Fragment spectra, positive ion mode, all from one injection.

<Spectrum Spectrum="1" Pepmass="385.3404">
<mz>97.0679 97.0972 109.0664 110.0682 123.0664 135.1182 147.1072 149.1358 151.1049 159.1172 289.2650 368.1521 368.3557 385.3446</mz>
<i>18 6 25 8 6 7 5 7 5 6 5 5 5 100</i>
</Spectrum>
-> Small ions: 135.1182 C10H15+, 109.0664 C7H9O+. No formula scored well. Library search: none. tR 9.4 min.

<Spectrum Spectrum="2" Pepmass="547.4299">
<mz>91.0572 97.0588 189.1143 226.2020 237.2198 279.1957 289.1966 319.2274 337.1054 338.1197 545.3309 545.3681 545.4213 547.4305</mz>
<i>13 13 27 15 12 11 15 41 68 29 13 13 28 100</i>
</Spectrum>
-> Ion formula probably C32H60NaO5+. Another ion of the same compound would help confirm this. tR 9.1 min.

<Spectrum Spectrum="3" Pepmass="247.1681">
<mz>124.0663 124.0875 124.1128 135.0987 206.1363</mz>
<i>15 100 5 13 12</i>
<ion>"" "C6H10N3+" "C8H14N+" "" ""</ion>
</Spectrum>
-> Ion formula probably C12H19N6+. A better scan would help confirm this. Confidence 0.80. tR 9.0 min.

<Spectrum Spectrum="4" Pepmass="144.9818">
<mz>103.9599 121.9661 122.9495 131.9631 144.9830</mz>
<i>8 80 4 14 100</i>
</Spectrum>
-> Reads as inorganic or metal-containing ion. Confidence 0.80. tR 9.1 min.

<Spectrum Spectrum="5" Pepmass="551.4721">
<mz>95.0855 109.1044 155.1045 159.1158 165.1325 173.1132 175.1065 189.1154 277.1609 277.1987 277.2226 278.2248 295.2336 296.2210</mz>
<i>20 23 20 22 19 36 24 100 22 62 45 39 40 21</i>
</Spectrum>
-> Ion formula probably C34H63O5+. A better scan would help confirm this. Much of the strong signal is not assigned to this ion. tR 9.4 min.

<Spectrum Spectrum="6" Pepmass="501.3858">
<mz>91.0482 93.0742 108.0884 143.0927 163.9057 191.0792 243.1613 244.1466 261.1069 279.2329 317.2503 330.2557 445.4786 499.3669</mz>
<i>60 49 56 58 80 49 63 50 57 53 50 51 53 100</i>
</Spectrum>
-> Ion formula probably C30H54NaO4+. Another ion of the same compound would help confirm this. tR 9.1 min.

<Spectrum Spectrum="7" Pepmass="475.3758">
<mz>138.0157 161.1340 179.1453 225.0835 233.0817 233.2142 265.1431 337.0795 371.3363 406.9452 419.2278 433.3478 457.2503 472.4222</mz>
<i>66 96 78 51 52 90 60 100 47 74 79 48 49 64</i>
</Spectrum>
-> Ion formula probably C28H52NaO4+. Another ion of the same compound would help confirm this. Much of the strong signal is not assigned to this ion. tR 9.0 min.

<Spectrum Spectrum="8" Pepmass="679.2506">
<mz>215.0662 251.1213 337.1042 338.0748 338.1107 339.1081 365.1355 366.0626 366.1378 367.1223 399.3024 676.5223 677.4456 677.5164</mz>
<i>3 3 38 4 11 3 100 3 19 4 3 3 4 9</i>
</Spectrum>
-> Tentative formulas, best first: C33H44O13P+ 0.09. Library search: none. tR 9.3 min.

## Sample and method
Organism or sample type: Homo sapiens
Mass spectrometer: maXis
Material: skin swab
Treatment: decomposition of donor body outdoors
Clinical group: deceased
Extract: 80% methanol
Method: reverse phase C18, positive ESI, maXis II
Project: Postmortem interval prediction using metabolomics - Skin samples during decomposition
MassIVE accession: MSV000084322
